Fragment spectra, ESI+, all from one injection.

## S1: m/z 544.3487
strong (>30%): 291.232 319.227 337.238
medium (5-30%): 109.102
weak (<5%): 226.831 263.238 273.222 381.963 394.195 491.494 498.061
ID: Formula candidates: C28H50NO9+ (84% of fragment height); C29H54NO4S2+ (84% of fragment height). Assuming C28H50NO9+: peaks explained: 337.238 C20H33O4+, 319.227 C20H31O3+, 291.232 C19H31O2+, 109.102 C8H13+. Retention time: 5.6 min.

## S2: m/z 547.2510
strong (>30%): 85.065 [C5H9O+] 121.101 [C9H13+] 203.143 [C14H19O+] 221.154 [C14H21O2+] 231.138 [C15H19O2+] 249.149 [C15H21O3+]
medium (5-30%): 83.050 [C5H7O+] 101.060 [C5H9O2+] 111.081 [C7H11O+] 125.096 [C8H13O+] 149.096 [C10H13O+] 175.148 [C13H19+] 185.132 [C14H17+] 205.159 [C14H21O+] 251.164 [C15H23O3+] 267.160 [C15H23O4+] 393.191 [C21H29O7+] 411.201 [C21H31O8+]
ID: Ion formula probably C29H39O10+. This scan alone may not settle the call. Retention time: 5.6 min.

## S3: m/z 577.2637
strong (>30%): 121.102 [C9H13+] 203.143 [C14H19O+] 221.153 [C14H21O2+] 231.138 [C15H19O2+] 249.149 [C15H21O3+] 393.190 [C21H29O7+]
medium (5-30%): 83.050 [C5H7O+] 85.065 [C5H9O+] 101.060 [C5H9O2+] 105.070 [C8H9+] 111.081 [C7H11O+] 127.039 [C6H7O3+] 175.148 [C13H19+] 185.133 [C14H17+] 205.159 [C14H21O+] 267.159 [C15H23O4+] 375.180 [C21H27O6+] 411.202 [C21H31O8+]
ID: Likely formula C30H40O11 ([M+H]+, ion C30H41O11+). Retention time: 5.6 min.

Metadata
Species: Pinus banksiana
Instrument: Orbitrap Fusion
Study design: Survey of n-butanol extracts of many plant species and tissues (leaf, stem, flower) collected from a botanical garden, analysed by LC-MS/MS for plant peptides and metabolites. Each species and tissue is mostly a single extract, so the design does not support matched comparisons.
Material: stem
Setting: botanical garden, adult live plants
Title: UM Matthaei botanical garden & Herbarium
Tags: Plant peptides
MassIVE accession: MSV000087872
